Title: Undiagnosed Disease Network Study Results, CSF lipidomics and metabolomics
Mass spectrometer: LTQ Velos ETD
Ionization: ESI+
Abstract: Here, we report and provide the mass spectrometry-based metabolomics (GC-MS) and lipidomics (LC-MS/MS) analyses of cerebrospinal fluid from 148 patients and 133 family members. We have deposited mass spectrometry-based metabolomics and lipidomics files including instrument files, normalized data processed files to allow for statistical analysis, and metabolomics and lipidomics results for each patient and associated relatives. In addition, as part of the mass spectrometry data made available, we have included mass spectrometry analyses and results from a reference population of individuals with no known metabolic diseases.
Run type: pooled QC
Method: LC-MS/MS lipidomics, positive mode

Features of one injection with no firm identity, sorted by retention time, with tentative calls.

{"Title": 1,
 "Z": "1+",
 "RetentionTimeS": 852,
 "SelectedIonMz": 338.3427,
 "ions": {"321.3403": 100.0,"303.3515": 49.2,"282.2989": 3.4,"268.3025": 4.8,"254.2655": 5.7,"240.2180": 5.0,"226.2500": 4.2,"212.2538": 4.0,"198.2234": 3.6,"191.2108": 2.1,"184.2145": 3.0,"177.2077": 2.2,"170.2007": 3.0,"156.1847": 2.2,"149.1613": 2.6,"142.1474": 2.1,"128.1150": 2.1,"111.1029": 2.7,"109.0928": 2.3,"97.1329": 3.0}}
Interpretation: Tentative composition C22H44NO+.

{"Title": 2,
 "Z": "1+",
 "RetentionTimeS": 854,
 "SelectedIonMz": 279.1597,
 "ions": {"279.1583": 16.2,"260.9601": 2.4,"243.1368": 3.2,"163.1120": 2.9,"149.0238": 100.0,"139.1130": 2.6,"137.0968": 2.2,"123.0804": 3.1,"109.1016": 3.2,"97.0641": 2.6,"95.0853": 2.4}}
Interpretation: Tentatively Dibutyl phthalate, CCCCOC(=O)c1ccccc1C(=O)OCCCC or a related isomer (C16H22O4, [M+H]+).
Annotated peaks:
- 279.1583 = C16H23O4+ precursor
- 149.0238 = C8H5O3+
Ranked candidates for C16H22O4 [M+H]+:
- 51% Dibutyl phthalate, CCCCOC(=O)c1ccccc1C(=O)OCCCC
- 7% Diisobutyl phthalate, CC(C)COC(=O)c1ccccc1C(=O)OCC(C)C
- 5% MEHP, CCCCC(CC)COC(=O)c1ccccc1C(=O)O
- 37% none of these

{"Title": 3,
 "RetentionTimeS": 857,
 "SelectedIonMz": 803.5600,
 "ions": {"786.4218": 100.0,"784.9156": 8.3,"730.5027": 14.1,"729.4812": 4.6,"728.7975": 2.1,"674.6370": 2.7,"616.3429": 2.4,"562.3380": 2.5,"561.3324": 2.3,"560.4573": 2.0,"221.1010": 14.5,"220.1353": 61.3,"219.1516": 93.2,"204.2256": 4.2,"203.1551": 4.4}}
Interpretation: Tentative composition C48H73N4O6+. The selected precursor is its M+2 isotope peak.

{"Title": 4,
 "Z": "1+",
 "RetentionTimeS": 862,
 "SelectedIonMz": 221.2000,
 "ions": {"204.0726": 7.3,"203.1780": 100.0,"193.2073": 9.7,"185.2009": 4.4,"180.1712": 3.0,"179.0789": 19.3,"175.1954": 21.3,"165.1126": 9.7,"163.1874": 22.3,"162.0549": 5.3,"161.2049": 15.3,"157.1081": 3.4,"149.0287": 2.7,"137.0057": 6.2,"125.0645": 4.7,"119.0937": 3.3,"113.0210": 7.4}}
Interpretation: Losses from the precursor: CH2O2 to 175.1954.

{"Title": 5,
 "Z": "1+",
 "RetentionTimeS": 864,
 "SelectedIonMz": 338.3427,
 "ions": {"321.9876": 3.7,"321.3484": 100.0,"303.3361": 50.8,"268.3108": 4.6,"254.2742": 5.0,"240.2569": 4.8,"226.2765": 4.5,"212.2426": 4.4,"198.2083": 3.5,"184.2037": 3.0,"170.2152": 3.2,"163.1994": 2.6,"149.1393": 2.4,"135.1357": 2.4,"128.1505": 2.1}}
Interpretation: Tentative composition C22H44NO+. A better scan would help confirm this. Much of the strong signal is not assigned to this ion.

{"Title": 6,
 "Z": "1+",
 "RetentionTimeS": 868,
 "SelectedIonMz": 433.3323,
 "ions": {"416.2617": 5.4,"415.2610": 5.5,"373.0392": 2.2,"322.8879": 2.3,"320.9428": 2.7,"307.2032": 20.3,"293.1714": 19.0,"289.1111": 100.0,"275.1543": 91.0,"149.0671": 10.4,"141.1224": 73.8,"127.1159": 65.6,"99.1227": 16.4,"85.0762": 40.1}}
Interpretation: Tentative composition C27H45O4+. A better scan would help confirm this. Much of the strong signal is not assigned to this ion.

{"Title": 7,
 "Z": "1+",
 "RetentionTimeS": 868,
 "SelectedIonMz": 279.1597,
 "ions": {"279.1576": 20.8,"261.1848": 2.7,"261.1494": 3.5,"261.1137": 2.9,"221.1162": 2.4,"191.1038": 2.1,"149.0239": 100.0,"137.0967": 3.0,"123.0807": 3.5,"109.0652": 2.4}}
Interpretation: Tentatively Dibutyl phthalate, CCCCOC(=O)c1ccccc1C(=O)OCCCC or a related isomer (C16H22O4, [M+H]+).
Annotated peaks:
- 279.1576 = C16H23O4+ precursor
- 149.0239 = C8H5O3+
Ranked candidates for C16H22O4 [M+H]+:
- 50% Dibutyl phthalate, CCCCOC(=O)c1ccccc1C(=O)OCCCC
- 7% Diisobutyl phthalate, CC(C)COC(=O)c1ccccc1C(=O)OCC(C)C
- 5% MEHP, CCCCC(CC)COC(=O)c1ccccc1C(=O)O
- 38% none of these

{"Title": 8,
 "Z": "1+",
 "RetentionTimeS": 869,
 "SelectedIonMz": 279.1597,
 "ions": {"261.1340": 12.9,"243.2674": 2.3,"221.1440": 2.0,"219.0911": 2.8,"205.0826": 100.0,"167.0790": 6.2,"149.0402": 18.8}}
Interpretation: Ion formula C16H23O4+; adduct and structure open. A better scan would help confirm this. Much of the strong signal is not assigned to this ion.

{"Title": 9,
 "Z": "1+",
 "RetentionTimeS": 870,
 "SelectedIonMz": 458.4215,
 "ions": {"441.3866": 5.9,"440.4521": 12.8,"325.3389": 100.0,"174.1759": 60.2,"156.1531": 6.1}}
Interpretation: Ion formula C27H56NO4+; adduct and structure open. A better scan would help confirm this.

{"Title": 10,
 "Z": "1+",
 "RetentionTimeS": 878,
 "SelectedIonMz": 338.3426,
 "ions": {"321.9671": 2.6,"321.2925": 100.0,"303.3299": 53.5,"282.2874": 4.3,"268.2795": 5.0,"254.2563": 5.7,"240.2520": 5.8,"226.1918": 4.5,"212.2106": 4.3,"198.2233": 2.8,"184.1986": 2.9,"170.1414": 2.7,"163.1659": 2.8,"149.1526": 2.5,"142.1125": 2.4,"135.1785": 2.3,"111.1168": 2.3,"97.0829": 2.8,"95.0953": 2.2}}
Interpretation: Tentative composition C22H44NO+. A better scan would help confirm this. Much of the strong signal is not assigned to this ion.

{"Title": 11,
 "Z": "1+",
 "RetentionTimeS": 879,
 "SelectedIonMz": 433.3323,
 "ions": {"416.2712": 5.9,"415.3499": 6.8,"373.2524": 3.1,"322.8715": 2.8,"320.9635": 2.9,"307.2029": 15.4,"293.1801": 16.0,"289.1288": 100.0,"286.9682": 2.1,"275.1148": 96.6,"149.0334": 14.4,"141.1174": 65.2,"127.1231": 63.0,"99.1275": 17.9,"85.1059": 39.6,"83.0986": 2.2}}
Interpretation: Ion formula C27H45O4+; adduct and structure open. A better scan would help confirm this. Much of the strong signal is not assigned to this ion.

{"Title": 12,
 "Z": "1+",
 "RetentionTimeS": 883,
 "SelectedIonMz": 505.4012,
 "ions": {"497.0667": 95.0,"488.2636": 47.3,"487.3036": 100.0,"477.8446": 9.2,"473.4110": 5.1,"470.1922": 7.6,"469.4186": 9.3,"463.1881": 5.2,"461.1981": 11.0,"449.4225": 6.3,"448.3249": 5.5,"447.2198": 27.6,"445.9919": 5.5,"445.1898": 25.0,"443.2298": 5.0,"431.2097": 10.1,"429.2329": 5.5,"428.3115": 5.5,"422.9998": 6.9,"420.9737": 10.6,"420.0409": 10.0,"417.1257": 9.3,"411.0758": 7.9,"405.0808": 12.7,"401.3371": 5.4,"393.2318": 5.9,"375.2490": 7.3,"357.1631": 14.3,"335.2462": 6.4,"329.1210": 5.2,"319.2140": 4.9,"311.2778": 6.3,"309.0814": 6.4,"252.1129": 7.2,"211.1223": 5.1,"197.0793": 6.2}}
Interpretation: Tentative composition C30H53N2O4+. A better scan would help confirm this. Much of the strong signal is not assigned to this ion.

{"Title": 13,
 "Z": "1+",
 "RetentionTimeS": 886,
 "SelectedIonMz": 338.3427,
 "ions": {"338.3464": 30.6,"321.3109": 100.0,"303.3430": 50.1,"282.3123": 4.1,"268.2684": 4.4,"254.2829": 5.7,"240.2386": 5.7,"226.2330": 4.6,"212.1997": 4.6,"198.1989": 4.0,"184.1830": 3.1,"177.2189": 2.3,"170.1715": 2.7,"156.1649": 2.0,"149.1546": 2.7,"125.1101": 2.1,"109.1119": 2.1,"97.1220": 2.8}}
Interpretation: Ion formula C22H44NO+; adduct and structure open. A better scan would help confirm this. Much of the strong signal is not assigned to this ion.

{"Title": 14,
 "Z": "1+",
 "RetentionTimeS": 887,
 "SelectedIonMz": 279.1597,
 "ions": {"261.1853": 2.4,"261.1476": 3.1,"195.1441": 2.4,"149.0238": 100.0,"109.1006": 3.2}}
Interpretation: C16H23O4+; most likely C16H22O4 as [M+H]+. No structure assigned. A better scan would help confirm this.
Annotated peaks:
- 149.0238 = C8H5O3+
Ranked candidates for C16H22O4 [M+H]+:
- 30% Diisobutyl phthalate, CC(C)COC(=O)c1ccccc1C(=O)OCC(C)C
- 5% Dibutyl phthalate, CCCCOC(=O)c1ccccc1C(=O)OCCCC
- 4% Octyl hydrogen phthalate, CCCCCCCCOC(=O)c1ccccc1C(=O)O
- 61% none of these

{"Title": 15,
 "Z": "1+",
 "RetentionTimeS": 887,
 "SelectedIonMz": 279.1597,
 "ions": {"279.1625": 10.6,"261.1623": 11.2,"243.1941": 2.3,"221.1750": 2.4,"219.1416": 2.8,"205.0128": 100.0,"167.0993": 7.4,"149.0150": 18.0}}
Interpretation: Ion formula C16H23O4+; adduct and structure open. A better scan would help confirm this. Much of the strong signal is not assigned to this ion.

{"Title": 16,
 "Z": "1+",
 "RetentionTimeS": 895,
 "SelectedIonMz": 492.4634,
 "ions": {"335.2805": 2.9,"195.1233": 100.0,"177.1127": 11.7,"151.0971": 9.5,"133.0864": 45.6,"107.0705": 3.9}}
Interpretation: Tentatively 2-[2-[2-(2-icosoxyethoxy)ethoxy]ethoxy]ethanol, CCCCCCCCCCCCCCCCCCCCOCCOCCOCCOCCO or a related isomer (C28H58O5, [M+NH4]+).
Annotated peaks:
- 195.1233 = C8H19O5+
- 151.0971 = C6H15O4+
Ranked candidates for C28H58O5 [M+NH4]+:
- 18% 2-[2-[2-(2-icosoxyethoxy)ethoxy]ethoxy]ethanol, CCCCCCCCCCCCCCCCCCCCOCCOCCOCCOCCO
- 15% 1-[2-[2-[2-(2-decoxyethoxy)ethoxy]ethoxy]ethoxy]decane, CCCCCCCCCCOCCOCCOCCOCCOCCCCCCCCCC
- 67% none of these
